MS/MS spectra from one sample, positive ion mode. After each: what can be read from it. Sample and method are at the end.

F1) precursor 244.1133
strong (>30%): 138.091 [C8H12NO+] 180.102 [C10H14NO2+] 134.096 [C9H12N+]
medium (5-30%): 96.043 [C5H6NO+] 152.106 [C9H14NO+] 111.043 [C6H7O2+] 110.059 [C6H8NO+] 198.112 [C10H16NO3+] 112.051 129.054 [C6H9O3+]
Assignment: Ion formula probably C11H18NO5+. This spectrum alone may not be enough to confirm it. tR 273 s.

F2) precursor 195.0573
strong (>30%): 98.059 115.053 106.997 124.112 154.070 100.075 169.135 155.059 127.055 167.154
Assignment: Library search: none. Formula: undetermined. tR 300 s.

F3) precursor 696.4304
strong (>30%): 133.087 371.156 258.133 [C12H20NO5+] 177.112 [C8H17O4+] 132.066 696.436 [precursor] 236.126 [C13H18NO3+]
medium (5-30%): 679.409 [C30H63O16+] 351.188 392.218
Assignment: Ion formula probably C30H66NO16+. tR 322 s.

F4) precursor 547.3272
strong (>30%): 133.086 177.112 [C8H17O4+ (piece *CCOCCOCCOCCO)]
medium (5-30%): 134.026 131.069 [C6H11O3+] 547.330 [precursor] 221.137 [C10H21O5+ (piece *CCOCCOCCOCCOCCO)] 134.089
weak (<5%): 266.043 139.086 352.069
Assignment: [M+H]+ of C24H50O13, probably dodecaethylene glycol, OCCOCCOCCOCCOCCOCCOCCOCCOCCOCCOCCOCCO. tR 298 s.
Possible structures for C24H50O13 [M+H]+ (probability): dodecaethylene glycol, OCCOCCOCCOCCOCCOCCOCCOCCOCCOCCOCCOCCO, p=83%; none of these, p=17%

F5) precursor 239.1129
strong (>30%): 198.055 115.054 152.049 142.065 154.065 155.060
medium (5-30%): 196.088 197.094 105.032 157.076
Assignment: Probably not a sample metabolite as such: calcium adduct ion, CaC8H23O5+. tR 306 s.

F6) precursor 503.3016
strong (>30%): 133.085 258.133
medium (5-30%): 177.112 [C8H17O4+ (piece *CCOCCOCCOCCO)] 194.117 212.128 210.076 259.137 134.089 257.128 [C20H17+] 184.132
Assignment: [M+H]+ of C22H46O12, probably undecaethylene glycol, OCCOCCOCCOCCOCCOCCOCCOCCOCCOCCOCCO. tR 288 s.
Possible structures for C22H46O12 [M+H]+ (probability): undecaethylene glycol, OCCOCCOCCOCCOCCOCCOCCOCCOCCOCCOCCO, p=83%; none of these, p=17%

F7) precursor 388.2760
strong (>30%): 147.112 [C6H15N2O2+] 214.180 [C12H24NO2+] 130.086 [C6H12NO2+] 388.280 [precursor]
medium (5-30%): 129.101 [C6H13N2O+] 242.175 [C13H24NO3+] 196.170 [C12H22NO+] 215.183 136.974 246.181 [C11H24N3O3+]
Assignment: Ion C19H38N3O5+, likely [M+H]+ of C19H37N3O5; structure open. This scan alone may not settle the call. tR 335 s.
Possible structures for C19H37N3O5 [M+H]+ (probability): CCCCCC(O)CC(=O)NC(C(=O)NC(CCCCN)C(=O)O)C(C)C (in silico), p=14%; none of these, p=86%

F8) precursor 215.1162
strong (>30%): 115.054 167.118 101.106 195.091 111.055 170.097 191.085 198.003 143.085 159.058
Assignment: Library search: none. Formula candidates: C13H15N2O+, score 0.63. If right, neutral C13H14N2O, [M+H]+. Assuming C13H15N2O+: peaks explained: 170.097 C12H12N+, 143.085 C11H11+, 115.054 C9H7+, 111.055 C5H7N2O+. Precursor loses CH3NO to 170.097. tR 265 s.

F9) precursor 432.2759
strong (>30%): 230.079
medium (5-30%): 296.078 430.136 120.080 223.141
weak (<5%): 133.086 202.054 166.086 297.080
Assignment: Ion formula probably C18H42NO10+. This scan alone may not settle the call. tR 269 s.

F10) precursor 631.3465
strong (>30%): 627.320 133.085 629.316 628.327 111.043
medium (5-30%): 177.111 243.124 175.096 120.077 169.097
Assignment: Ion formula probably C31H47N6O8+. This scan alone may not settle the call. tR 307 s.

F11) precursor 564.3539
strong (>30%): 133.085 177.112 [C8H17O4+ (piece *CCOCCOCCOCCO)] 547.330 [C24H51O13+]
medium (5-30%): 564.356 [precursor] 221.136 [C10H21O5+ (piece *CCOCCOCCOCCOCCO)] 134.087 147.059 239.118 235.147 [C18H19+] 103.037 [C4H7O3+]
Assignment: [M+NH4]+ of C24H50O13, probably dodecaethylene glycol, OCCOCCOCCOCCOCCOCCOCCOCCOCCOCCOCCOCCO. Class: Organooxygen compounds. tR 299 s.
Possible structures for C24H50O13 [M+NH4]+ (probability): dodecaethylene glycol, OCCOCCOCCOCCOCCOCCOCCOCCOCCOCCOCCOCCO, p=83%; none of these, p=17%

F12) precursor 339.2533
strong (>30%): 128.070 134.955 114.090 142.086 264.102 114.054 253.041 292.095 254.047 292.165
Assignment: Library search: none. Formula: undetermined. tR 329 s.

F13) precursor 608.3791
strong (>30%): 133.085 177.113 [C8H17O4+ (piece *CCOCCOCCOCCO)]
medium (5-30%): 591.358 [C26H55O14+] 608.385 [precursor] 221.139 [C10H21O5+ (piece *CCOCCOCCOCCOCCO)] 134.089 265.163 [C12H25O6+ (piece *CCOCCOCCOCCOCCOCCO)] 131.070 [C6H11O3+] 592.362
weak (<5%): 175.097
Assignment: [M+NH4]+ of C26H54O14, probably HO-PEG13-OH, OCCOCCOCCOCCOCCOCCOCCOCCOCCOCCOCCOCCOCCO. tR 304 s.
Possible structures for C26H54O14 [M+NH4]+ (probability): HO-PEG13-OH, OCCOCCOCCOCCOCCOCCOCCOCCOCCOCCOCCOCCOCCO, p=89%; none of these, p=11%

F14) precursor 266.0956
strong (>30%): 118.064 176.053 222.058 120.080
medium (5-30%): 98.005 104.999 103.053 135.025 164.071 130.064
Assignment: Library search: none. Formula candidates: C12H16N3O2S+, score 0.08. tR 273 s.

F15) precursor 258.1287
strong (>30%): 152.106 [C9H14NO+] 194.118 [C11H16NO2+] 96.043 [C5H6NO+] 113.059 [C6H9O2+] 148.112 [C10H14N+]
medium (5-30%): 212.128 [C11H18NO3+] 166.123 [C10H16NO+] 111.043 [C6H7O2+] 110.059 [C6H8NO+] 128.070 [C6H10NO2+]
Assignment: Ion C12H20NO5+, likely [M+H]+ of C12H19NO5; structure open. tR 324 s.

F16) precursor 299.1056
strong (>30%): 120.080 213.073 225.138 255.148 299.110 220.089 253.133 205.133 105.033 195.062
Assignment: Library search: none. Formula: undetermined. tR 314 s.

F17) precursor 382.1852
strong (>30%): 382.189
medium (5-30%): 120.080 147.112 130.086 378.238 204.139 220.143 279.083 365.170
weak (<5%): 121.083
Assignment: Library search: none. Formula: undetermined. tR 316 s.

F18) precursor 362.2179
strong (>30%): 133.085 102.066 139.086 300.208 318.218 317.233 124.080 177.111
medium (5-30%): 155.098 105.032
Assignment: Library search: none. Formula: undetermined. tR 327 s.

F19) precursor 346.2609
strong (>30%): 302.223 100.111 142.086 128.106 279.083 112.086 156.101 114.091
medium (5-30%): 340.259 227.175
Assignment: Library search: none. Formula: undetermined. Small ions: 100.111 C6H14N+. tR 339 s.

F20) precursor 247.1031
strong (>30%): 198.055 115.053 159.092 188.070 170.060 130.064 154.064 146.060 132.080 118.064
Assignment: Probably not a sample metabolite as such: calcium adduct ion, CaC10H23O2S+. tR 295 s.

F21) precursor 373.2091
strong (>30%): 237.160 133.085 144.076 147.112 [C6H15N2O2+] 116.070 [C5H10NO2+] 139.086 [C7H11N2O+] 130.086 [C6H12NO2+] 204.139 [C13H18NO+] 166.090 177.112
Assignment: Ion formula probably C21H29N2O4+. tR 326 s.

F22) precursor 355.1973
strong (>30%): 152.070 [C8H10NO2+] 103.053 [C8H7+] 220.086 134.060 [C8H8NO+] 181.103 192.093 191.118 [C11H15N2O+] 130.086 [C6H12NO2+] 97.027 [C5H5O2+] 120.080 [C8H10N+]
Assignment: Ion formula probably C21H27N2O3+. This scan alone may not settle the call. tR 301 s.

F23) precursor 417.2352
strong (>30%): 133.085 144.076 166.090 177.112 188.103
medium (5-30%): 353.185 [C21H25N2O3+] 371.197 [C21H27N2O4+] 221.138 210.116 196.075 [C13H10NO+]
Assignment: Ion C23H33N2O5+, likely [M+H]+ of C23H32N2O5; structure open. This scan alone may not settle the call. tR 335 s.

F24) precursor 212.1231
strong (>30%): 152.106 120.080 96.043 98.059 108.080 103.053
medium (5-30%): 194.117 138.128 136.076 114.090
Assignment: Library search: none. Formula: undetermined. Small ions: 138.128 C9H16N+. tR 292 s.

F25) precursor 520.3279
strong (>30%): 133.085 177.112 [C8H17O4+] 503.306 [C22H47O12+]
medium (5-30%): 280.116 [C14H18NO5+] 267.167 236.126 [C13H18NO3+] 259.138 258.134 [C12H20NO5+] 266.042 194.117 [C11H16NO2+]
Assignment: Ion formula probably C22H50NO12+. tR 289 s.

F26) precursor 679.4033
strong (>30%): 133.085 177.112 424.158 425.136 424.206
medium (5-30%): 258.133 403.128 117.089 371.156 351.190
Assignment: Ion formula probably C30H63O16+. This scan alone may not settle the call. tR 321 s.

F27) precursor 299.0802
strong (>30%): 255.095 [C15H15N2S+] 213.048 [C12H9N2S+]
medium (5-30%): 214.055 211.123 [C14H15N2+] 256.098 173.029 130.065 [C9H8N+] 222.114 155.060 [C10H7N2+] 240.035
Assignment: Ion formula probably C16H15N2O2S+. tR 278 s.

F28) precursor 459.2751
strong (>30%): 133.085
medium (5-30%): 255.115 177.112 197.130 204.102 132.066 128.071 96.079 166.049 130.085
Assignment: Ion formula probably C20H43O11+. This scan alone may not settle the call. tR 280 s.

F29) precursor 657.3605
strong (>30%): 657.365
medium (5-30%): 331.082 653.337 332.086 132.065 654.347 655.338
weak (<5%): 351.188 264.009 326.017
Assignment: Ion formula probably C28H58NaO15+. Another ion of the same compound would help confirm this. tR 316 s.

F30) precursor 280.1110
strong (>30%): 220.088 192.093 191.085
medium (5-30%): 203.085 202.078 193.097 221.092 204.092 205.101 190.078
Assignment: Probably not a sample metabolite as such: calcium adduct ion, CaC17H20O+. tR 293 s.

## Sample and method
Organism or sample type: Photorhabdus or Xenorhabdus
Mass spectrometer: impact
Preparation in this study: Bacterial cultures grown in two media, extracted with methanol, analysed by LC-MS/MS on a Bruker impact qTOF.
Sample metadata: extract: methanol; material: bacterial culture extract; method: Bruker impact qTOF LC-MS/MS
Project: PhotoXeno Thai screen
Accession: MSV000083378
